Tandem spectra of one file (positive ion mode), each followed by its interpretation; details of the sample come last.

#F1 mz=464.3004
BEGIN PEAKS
109.1077 (8)
110.0715 (9)
128.1089 (10)
139.0501 (19)
183.1009 (28) [C10H15O3+]
196.1079 (20)
197.1181 (100) [C11H17O3+]
198.1206 (36)
227.1489 (7)
255.1265 (10)
END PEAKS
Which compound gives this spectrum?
Composition C26H42NO6+; not identified further. A better scan would help confirm this. RT = 272 s.
Ranked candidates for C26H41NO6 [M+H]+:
  CC(CCC(=O)N=CC(=O)O)C1CCC2C3C(O)C(O)C4CC(O)CCC4(C)C3CCC12C 0.17
  something else 0.83

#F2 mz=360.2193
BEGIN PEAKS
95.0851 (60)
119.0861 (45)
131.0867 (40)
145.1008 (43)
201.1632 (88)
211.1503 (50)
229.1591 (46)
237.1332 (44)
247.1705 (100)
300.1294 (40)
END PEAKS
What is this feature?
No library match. No formula scored well. By mass alone: 119.0861 C9H11+. RT = 273 s

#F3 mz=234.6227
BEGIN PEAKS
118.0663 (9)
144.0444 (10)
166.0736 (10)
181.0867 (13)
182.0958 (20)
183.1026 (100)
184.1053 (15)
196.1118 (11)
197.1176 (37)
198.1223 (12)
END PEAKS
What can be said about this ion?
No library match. No formula scored well. RT = 274 s

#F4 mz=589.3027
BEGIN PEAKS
299.1376 (17) [C17H19N2O3+]
348.2062 (24) [C22H26N3O+]
392.1979 (14)
406.2101 (22) [C24H28N3O3+]
421.2332 (20)
464.2187 (100)
465.2224 (70) [C28H33O6+]
466.2318 (54)
467.2328 (17)
589.3023 (18) [C33H41N4O6+ (precursor)]
END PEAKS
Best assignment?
C33H41N4O6+; most likely C33H40N4O6 as [M+H]+. No structure assigned. Likely class: Tetrapyrroles and derivatives. RT = 277 s.
Ranked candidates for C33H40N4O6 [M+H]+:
  CC=C1C(=CC2=NC(=Cc3[nH]c(CC4NC(=O)C(CC)=C4C)c(C)c3CCC(=O)O)C(CCC(=O)O)=C2C)NC(=O)C1C (in silico) 0.13
  something else 0.87

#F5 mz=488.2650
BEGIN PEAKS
179.0924 (2)
182.0967 (2)
183.1011 (3)
196.1113 (16) [C14H14N+]
197.1181 (100) [C11H17O3+]
198.1214 (15)
225.1144 (2)
450.2986 (2)
468.3112 (1)
486.3178 (4)
END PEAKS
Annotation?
Ion formula probably C27H38NO7+. A better scan would help confirm this. RT = 279 s

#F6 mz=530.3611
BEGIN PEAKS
110.0723 (16)
156.0771 (61) [C6H10N3O2+]
183.1030 (24)
224.1073 (10) [C15H14NO+]
225.1137 (100)
226.1170 (13)
494.3393 (29) [C30H44N3O3+ (loss of 2 H2O)]
512.3500 (44) [C30H46N3O4+ (loss of H2O)]
513.3538 (15)
530.3602 (38) [C30H48N3O5+ (precursor)]
END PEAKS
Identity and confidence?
Likely His-CDCA, CC(CCC(=O)NC(Cc1cnc[nH]1)C(=O)O)C1CCC2C3C(O)CC4CC(O)CCC4(C)C3CCC12C or a close isomer (C30H47N3O5, [M+H]+). Likely class: Steroids and steroid derivatives. RT = 284 s.
Ranked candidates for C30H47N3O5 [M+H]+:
  CC(CCC(=O)O)C1CCC2C3C(O)CC4CC(NC(Cc5cnc[nH]5)C(=O)O)CCC4(C)C3CCC12C 0.07
  His-CDCA, CC(CCC(=O)NC(Cc1cnc[nH]1)C(=O)O)C1CCC2C3C(O)CC4CC(O)CCC4(C)C3CCC12C 0.05
  something else 0.88

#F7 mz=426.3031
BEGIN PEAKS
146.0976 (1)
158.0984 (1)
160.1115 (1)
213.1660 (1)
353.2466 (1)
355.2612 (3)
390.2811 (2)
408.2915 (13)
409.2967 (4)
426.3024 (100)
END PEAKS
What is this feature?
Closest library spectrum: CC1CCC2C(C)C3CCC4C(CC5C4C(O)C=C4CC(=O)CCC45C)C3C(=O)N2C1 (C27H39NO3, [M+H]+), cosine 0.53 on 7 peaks; too weak to name it. Tentative formulas, best first: C24H44NO3S+ 0.72. If right, neutral C24H43NO3S, [M+H]+. If C24H44NO3S+: fragments: 408.2915 C24H42NO2S+, 390.2811 C24H40NOS+, 353.2466 C21H37O2S+, 213.1660 C13H25S+, 160.1115 C11H14N+, 158.0984 C8H16NS+, 146.0976 C10H12N+. Mass differences fit H2O to 408.2915, 2 H2O to 390.2811. RT = 287 s

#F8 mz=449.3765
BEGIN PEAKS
355.2655 (11)
396.3274 (83) [C27H42NO+ (loss of 2 H2O + NH3)]
397.3340 (24)
413.3551 (26) [C27H45N2O+ (loss of 2 H2O)]
414.3394 (100) [C27H44NO2+ (loss of H2O + NH3)]
415.3448 (27)
431.3662 (46) [C27H47N2O2+ (loss of H2O)]
432.3595 (20)
447.2497 (13)
449.3754 (26) [C27H49N2O3+ (precursor)]
END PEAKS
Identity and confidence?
C27H49N2O3+; most likely C27H48N2O3 as [M+H]+. No structure assigned. Likely class: Steroids and steroid derivatives. RT = 288 s.
Ranked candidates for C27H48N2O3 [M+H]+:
  CC(CCC(=O)NCCCN)C1CCC2C3CCC4CC(O)CCC4(C)C3CC(O)C12C (in silico) 0.05
  CC(CCC(=O)NCCCN)C1CCC2C3CC(O)C4CC(O)CCC4(C)C3CCC12C (in silico) 0.05
  something else 0.90

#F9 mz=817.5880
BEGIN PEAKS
159.1174 (5) [C12H15+]
161.1328 (3)
337.2542 (14)
338.2568 (3)
353.2479 (3)
355.2647 (100) [C24H35O2+]
356.2686 (23)
357.2711 (3)
373.2754 (49) [C24H37O3+]
374.2780 (12)
END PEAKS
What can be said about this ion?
Ion formula probably C48H81O10+. A better scan would help confirm this. RT = 290 s

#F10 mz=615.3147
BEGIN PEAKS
229.1591 (19)
241.0320 (100)
321.2591 (28)
339.2682 (42)
458.2783 (20)
460.2886 (16)
579.2969 (68)
580.2988 (36)
597.3049 (27) [C30H49N2O6S2+ (loss of H2O)]
615.3211 (25)
END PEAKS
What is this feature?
C30H51N2O7S2+; most likely C30H50N2O7S2 as [M+H]+. No structure assigned. Likely class: Steroids and steroid derivatives. RT = 293 s.
Ranked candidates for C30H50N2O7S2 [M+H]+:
  CC(CCC(=O)NC(CSSCC(N)C(=O)O)C(=O)O)C1CCC2C3CCC4CC(O)CCC4(C)C3CC(O)C12C (in silico) 0.23
  something else 0.77

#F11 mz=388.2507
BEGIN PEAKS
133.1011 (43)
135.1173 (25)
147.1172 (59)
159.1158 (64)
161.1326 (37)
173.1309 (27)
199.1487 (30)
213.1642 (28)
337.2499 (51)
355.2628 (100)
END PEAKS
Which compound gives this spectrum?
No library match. No formula scored well. By mass alone: 161.1326 C12H17+, 147.1172 C11H15+, 135.1173 C10H15+, 133.1011 C10H13+. RT = 302 s

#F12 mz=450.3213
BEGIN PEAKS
139.0495 (70)
147.1161 (50) [C11H15+]
201.1646 (33) [C15H21+]
215.1790 (38) [C16H23+]
225.1627 (34) [C17H21+]
229.1565 (46) [C16H21O+]
243.1730 (31) [C17H23O+]
321.2576 (37) [C24H33+]
339.2701 (38) [C24H35O+]
414.3000 (100) [C26H40NO3+ (loss of 2 H2O)]
END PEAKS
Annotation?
Likely glycodeoxycholic acid, CC(CCC(=O)NCC(=O)O)C1CCC2C3CCC4CC(O)CCC4(C)C3CC(O)C12C or a close isomer (C26H43NO5, [M+H]+). RT = 303 s.
Ranked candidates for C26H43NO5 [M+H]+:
  glycodeoxycholic acid, CC(CCC(=O)NCC(=O)O)C1CCC2C3CCC4CC(O)CCC4(C)C3CC(O)C12C 0.19
  CC(CCC(=O)NCC(=O)O)C1CCC2C3C(O)CC4CCCCC4(C)C3CC(O)C12C (in silico) 0.07
  something else 0.74

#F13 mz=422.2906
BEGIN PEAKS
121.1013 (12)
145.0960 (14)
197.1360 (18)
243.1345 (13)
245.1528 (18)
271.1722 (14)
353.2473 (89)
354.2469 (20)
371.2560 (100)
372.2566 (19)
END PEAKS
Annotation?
Composition C24H40NO5+; not identified further. A better scan would help confirm this. RT = 304 s

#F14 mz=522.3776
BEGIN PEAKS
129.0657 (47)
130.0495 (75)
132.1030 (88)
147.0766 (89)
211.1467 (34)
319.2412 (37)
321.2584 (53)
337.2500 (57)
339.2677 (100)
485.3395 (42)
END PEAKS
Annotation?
Composition C30H52NO6+; not identified further. A better scan would help confirm this. Some main peaks are unassigned, so the spectrum may be mixed. RT = 307 s

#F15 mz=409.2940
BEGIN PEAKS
105.0703 (26) [C8H9+]
133.0996 (24) [C10H13+]
147.1171 (28) [C11H15+]
159.1165 (71) [C12H15+]
171.1153 (23) [C13H15+]
213.1608 (41)
227.1770 (28)
353.2434 (30)
355.2630 (100) [C24H35O2+ (loss of 3 H2O)]
371.2641 (24)
END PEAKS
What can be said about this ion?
Likely Muricholic acid, CC(CCC(=O)O)C1CCC2C3C(O)C(O)C4CC(O)CCC4(C)C3CCC12C or a close isomer (C24H40O5, [M+H]+). Likely class: Steroids and steroid derivatives. RT = 307 s.
Ranked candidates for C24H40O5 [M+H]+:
  Muricholic acid, CC(CCC(=O)O)C1CCC2C3C(O)C(O)C4CC(O)CCC4(C)C3CCC12C 0.20
  cholic acid, CC(CCC(=O)O)C1CCC2C3C(O)CC4CC(O)CCC4(C)C3CC(O)C12C 0.10
  3alpha,11beta,12beta-Trihydroxy-5beta-cholan-24-oic Acid, CC(CCC(=O)O)C1CCC2C3CCC4CC(O)CCC4(C)C3C(O)C(O)C12C 0.08
  3a,4b,12a-Trihydroxy-5b-cholanoic acid, CC(CCC(=O)O)C1CCC2C3CCC4C(O)C(O)CCC4(C)C3CC(O)C12C 0.06
  6a,12a-Dihydroxylithocholic acid, CC(CCC(=O)O)C1CCC2C3CC(O)C4CC(O)CCC4(C)C3CC(O)C12C 0.06
  something else 0.50

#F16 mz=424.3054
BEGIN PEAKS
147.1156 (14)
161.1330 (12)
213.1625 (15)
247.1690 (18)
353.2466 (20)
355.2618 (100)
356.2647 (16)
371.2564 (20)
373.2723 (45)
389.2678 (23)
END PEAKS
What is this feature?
Ion formula probably C24H42NO5+. RT = 310 s

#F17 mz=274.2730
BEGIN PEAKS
106.0871 (9) [C4H12NO2+]
119.0843 (2)
129.0700 (2)
143.0828 (2)
172.1226 (2)
212.2388 (4) [C14H30N+ (loss of C2H6O2)]
224.1212 (2)
256.2618 (27) [C16H34NO+ (loss of H2O)]
257.2651 (3)
274.2721 (100) [C16H36NO2+ (precursor)]
END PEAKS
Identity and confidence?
C16H36NO2+; most likely C16H35NO2 as [M+H]+. No structure assigned. RT = 312 s.
Ranked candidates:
  Palmitic acid, CCCCCCCCCCCCCCCC(=O)O as [M+NH4]+ 0.11
  Lauryldiethanolamine, CCCCCCCCCCCCN(CCO)CCO as [M+H]+ 0.05
  something else 0.84

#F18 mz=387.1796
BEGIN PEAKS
91.0553 (3)
93.0711 (8) [C7H9+]
103.0551 (6) [C8H7+]
105.0705 (100) [C8H9+]
106.0734 (11)
111.0457 (1)
119.0488 (4) [C8H7O+]
121.0648 (17) [C8H9O+]
122.0676 (1)
END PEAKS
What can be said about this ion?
[M+H]+ of C22H26O6; best candidate, uncertain: Cc1ccc(C2OC3COC(c4ccc(C)cc4)OC3C(C(O)CO)O2)cc1. RT = 316 s.
Ranked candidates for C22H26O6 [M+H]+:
  Cc1ccc(C2OC3COC(c4ccc(C)cc4)OC3C(C(O)CO)O2)cc1 0.51
  Cc1ccc(C2OCC(C3OC(c4ccc(C)cc4)OC3C(O)CO)O2)cc1 0.05
  Cc1ccc(C2OCC(C(O)C(O)C3COC(c4ccc(C)cc4)O3)O2)cc1 0.04
  something else 0.40

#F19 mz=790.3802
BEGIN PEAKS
105.0701 (69) [C8H9+]
106.0739 (5)
121.0652 (49) [C8H9O+]
129.0550 (14) [C6H9O3+]
147.0653 (19) [C6H11O4+]
267.1215 (45) [C14H19O5+]
268.1268 (6)
387.1794 (100) [C22H27O6+]
388.1832 (23)
409.1619 (22) [C24H25O6+]
END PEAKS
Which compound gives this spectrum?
Ion formula probably C44H56NO12+. This ion alone may not settle the call. RT = 316 s

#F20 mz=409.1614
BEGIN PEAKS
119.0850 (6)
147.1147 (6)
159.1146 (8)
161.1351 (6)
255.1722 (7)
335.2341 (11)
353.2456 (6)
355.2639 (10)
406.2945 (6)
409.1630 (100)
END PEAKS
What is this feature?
Ion formula probably C22H26NaO6+. A better scan would help confirm this. RT = 317 s

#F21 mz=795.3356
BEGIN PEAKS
129.0990 (22)
136.0756 (20)
157.0722 (12)
171.1128 (13)
183.1015 (37) [C10H15O3+]
310.1841 (13)
337.1041 (13)
409.1595 (100)
410.1595 (22)
456.3057 (11)
END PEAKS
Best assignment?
Ion formula probably C44H52NaO12+. This ion alone may not settle the call. RT = 318 s

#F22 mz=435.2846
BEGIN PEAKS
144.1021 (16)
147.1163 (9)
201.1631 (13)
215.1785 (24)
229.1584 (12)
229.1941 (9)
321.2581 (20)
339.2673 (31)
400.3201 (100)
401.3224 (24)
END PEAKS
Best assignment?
Ion formula probably C24H39N2O5+. A better scan would help confirm this. Some main peaks are unassigned, so the spectrum may be mixed. RT = 320 s

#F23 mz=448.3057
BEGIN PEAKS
211.1485 (28) [C16H19+]
215.1797 (36) [C16H23+]
229.1584 (22) [C16H21O+]
321.2561 (43) [C24H33+]
337.2523 (52) [C24H33O+]
339.2672 (70) [C24H35O+]
355.2621 (23) [C24H35O2+ (loss of C2H7NO3)]
412.2837 (19) [C26H38NO3+ (loss of 2 H2O)]
414.2986 (100)
415.3018 (29)
END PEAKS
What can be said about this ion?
Composition C26H42NO5+; not identified further. RT = 323 s

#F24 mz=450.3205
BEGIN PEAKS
147.1165 (22) [C11H15+]
201.1630 (26) [C15H21+]
211.1472 (28) [C16H19+]
215.1787 (42) [C16H23+]
229.1584 (28) [C16H21O+]
321.2563 (62) [C24H33+]
339.2670 (89) [C24H35O+]
340.2708 (23)
414.2989 (100) [C26H40NO3+ (loss of 2 H2O)]
415.3023 (28)
END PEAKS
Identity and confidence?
[M+H]+ of C26H43NO5, probably Glycoursodeoxycholic acid, CC(CCC(=O)NCC(=O)O)C1CCC2C3C(O)CC4CC(O)CCC4(C)C3CCC12C. Likely class: Steroids and steroid derivatives. RT = 324 s.
Ranked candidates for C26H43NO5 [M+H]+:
  Glycoursodeoxycholic acid, CC(CCC(=O)NCC(=O)O)C1CCC2C3C(O)CC4CC(O)CCC4(C)C3CCC12C 0.82
  glycodeoxycholic acid, CC(CCC(=O)NCC(=O)O)C1CCC2C3CCC4CC(O)CCC4(C)C3CC(O)C12C 0.03
  something else 0.15

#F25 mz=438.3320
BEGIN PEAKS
105.0696 (9) [C8H9+]
110.0710 (80) [C5H8N3+]
133.1068 (15)
147.1190 (10)
156.0769 (100) [C6H10N3O2+]
197.1224 (14)
235.1413 (12) [C13H19N2O2+]
241.1322 (21)
375.3156 (10)
420.3215 (28) [C24H42N3O3+ (loss of H2O)]
END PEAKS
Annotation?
Ion formula probably C24H44N3O4+. Likely class: Carboxylic acids and derivatives. RT = 328 s.
Ranked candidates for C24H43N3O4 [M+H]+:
  CCCCCCCCCCCCCCCC(O)CC(=O)NC(Cc1cnc[nH]1)C(=O)O (in silico) 0.12
  something else 0.88

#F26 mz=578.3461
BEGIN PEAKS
133.1009 (5) [C10H13+]
188.0696 (21)
205.0973 (12)
229.1930 (5)
337.0992 (5)
357.1456 (5)
413.2669 (9)
543.3585 (9)
560.3309 (5) [C33H47NNaO5+ (loss of H2O)]
578.3436 (100) [C33H49NNaO6+ (precursor)]
END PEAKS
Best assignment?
[M+Na]+ of C33H49NO6; a weak lead is Phe-CA, CC(CCC(=O)NC(Cc1ccccc1)C(=O)O)C1CCC2C3C(O)CC4CC(O)CCC4(C)C3CC(O)C12C or something close to it. A better scan would help confirm this. RT = 335 s.
Ranked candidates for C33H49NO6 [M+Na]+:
  Phe-CA, CC(CCC(=O)NC(Cc1ccccc1)C(=O)O)C1CCC2C3C(O)CC4CC(O)CCC4(C)C3CC(O)C12C 0.32
  CC(CCC(=O)NCC(=O)OCc1ccccc1)C1CCC2C3C(O)CC4CC(O)CCC4(C)C3CC(O)C12C 0.03
  something else 0.65

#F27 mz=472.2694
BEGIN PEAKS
179.0894 (2)
182.0939 (2)
183.1014 (9) [C10H15O3+]
196.1116 (12) [C14H14N+]
197.1179 (100) [C11H17O3+]
198.1212 (15)
END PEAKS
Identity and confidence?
Ion formula probably C27H38NO6+. A better scan would help confirm this. RT = 339 s.
Ranked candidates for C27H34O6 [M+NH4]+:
  C=C1CCC2C(C)(CO)C(O)CCC2(C)C1CC=C1C(=O)OCC1OC(=O)c1ccccc1 0.17
  something else 0.83

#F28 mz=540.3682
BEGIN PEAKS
120.0808 (53) [C8H10N+ phenylalanine immonium]
161.1324 (16) [C12H17+]
166.0853 (100) [C9H12NO2+]
201.1620 (21) [C15H21+]
215.1742 (13)
321.2584 (43) [C24H33+]
339.2674 (63) [C24H35O+]
340.2754 (18)
504.3490 (39) [C33H46NO3+ (loss of 2 H2O)]
505.3534 (15)
END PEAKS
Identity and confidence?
[M+H]+ of C33H49NO5, probably Phe-DCA, CC(CCC(=O)NC(Cc1ccccc1)C(=O)O)C1CCC2C3CCC4CC(O)CCC4(C)C3CC(O)C12C. RT = 341 s.
Ranked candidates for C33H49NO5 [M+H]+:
  Phe-DCA, CC(CCC(=O)NC(Cc1ccccc1)C(=O)O)C1CCC2C3CCC4CC(O)CCC4(C)C3CC(O)C12C 0.71
  Phenylalanine conjugated chenodeoxycholic acid, CC(CCC(=O)NC(Cc1ccccc1)C(=O)O)C1CCC2C3C(O)CC4CC(O)CCC4(C)C3CCC12C 0.04
  something else 0.25

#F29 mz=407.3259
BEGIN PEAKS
133.1015 (30) [C10H13+]
145.1013 (27) [C11H13+]
147.1156 (28) [C11H15+]
325.2507 (38)
331.3097 (29) [C22H39N2+ (loss of C2H4O3)]
332.3118 (34)
334.2544 (35)
352.2612 (47)
370.2724 (100)
388.2787 (27)
END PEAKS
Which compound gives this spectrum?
Composition C24H43N2O3+; not identified further. A better scan would help confirm this. RT = 342 s

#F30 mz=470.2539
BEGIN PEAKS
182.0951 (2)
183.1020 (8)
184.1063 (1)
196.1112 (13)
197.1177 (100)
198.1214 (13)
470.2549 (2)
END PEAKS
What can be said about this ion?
Ion formula probably C30H33N2O3+. What was isolated is the M+1 isotope of that ion. RT = 343 s

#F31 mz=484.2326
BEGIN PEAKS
182.0967 (2)
183.1013 (10) [C10H15O3+]
184.0864 (6) [C11H10N3+]
197.1186 (3)
210.0906 (11) [C14H12NO+]
211.0968 (100) [C12H11N4+]
212.1001 (16)
213.1057 (1)
END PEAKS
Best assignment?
[M+H]+ of C28H29N5O3; a weak lead is CN(C(=O)Oc1cccc(-c2ccc(N3CCOCC3)cc2)c1)C1(c2ccnc(C#N)n2)CCCC1 or something close to it. RT = 345 s

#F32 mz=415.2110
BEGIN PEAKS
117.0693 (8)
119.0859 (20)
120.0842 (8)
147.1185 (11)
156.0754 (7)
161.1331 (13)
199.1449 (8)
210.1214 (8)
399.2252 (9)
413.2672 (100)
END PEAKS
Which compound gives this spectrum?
Composition C24H31O6+; not identified further. A better scan would help confirm this. Some main peaks are unassigned, so the spectrum may be mixed. RT = 346 s

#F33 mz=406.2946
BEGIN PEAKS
105.0708 (27) [C8H9+]
107.0869 (18) [C8H11+]
119.0501 (61) [C8H7O+]
133.1016 (27) [C10H13+]
145.1015 (23) [C11H13+]
159.1154 (31) [C12H15+]
161.1328 (20) [C12H17+]
331.3068 (18)
355.2622 (100)
370.2783 (29)
END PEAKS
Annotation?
Ion formula probably C24H40NO4+. RT = 347 s

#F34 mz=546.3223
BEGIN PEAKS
150.0573 (2) [C5H12NO2S+]
172.0391 (4)
225.1137 (4)
397.2710 (11)
398.2759 (3)
415.2871 (3)
528.3115 (6) [C29H47NNaO4S+ (loss of H2O)]
529.3095 (4)
544.3050 (8)
546.3216 (100) [C29H49NNaO5S+ (precursor)]
END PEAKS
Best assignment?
[M+Na]+ of C29H49NO5S; best candidate, uncertain: Met-DCA, CSCCC(NC(=O)CCC(C)C1CCC2C3CCC4CC(O)CCC4(C)C3CC(O)C12C)C(=O)O. Likely class: Steroids and steroid derivatives. RT = 355 s.
Ranked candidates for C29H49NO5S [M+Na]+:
  Met-DCA, CSCCC(NC(=O)CCC(C)C1CCC2C3CCC4CC(O)CCC4(C)C3CC(O)C12C)C(=O)O 0.54
  CSCCC(NC(=O)CCC(C)C1CCC2C3C(O)CC4CCCCC4(C)C3CC(O)C12C)C(=O)O (in silico) 0.06
  something else 0.40

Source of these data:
Sample origin: Mus musculus
MS platform: impact
Material: caecum tissue
Method: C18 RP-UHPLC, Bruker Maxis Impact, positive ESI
Extract: methanol-water (1:1)
Health: healthy
Study: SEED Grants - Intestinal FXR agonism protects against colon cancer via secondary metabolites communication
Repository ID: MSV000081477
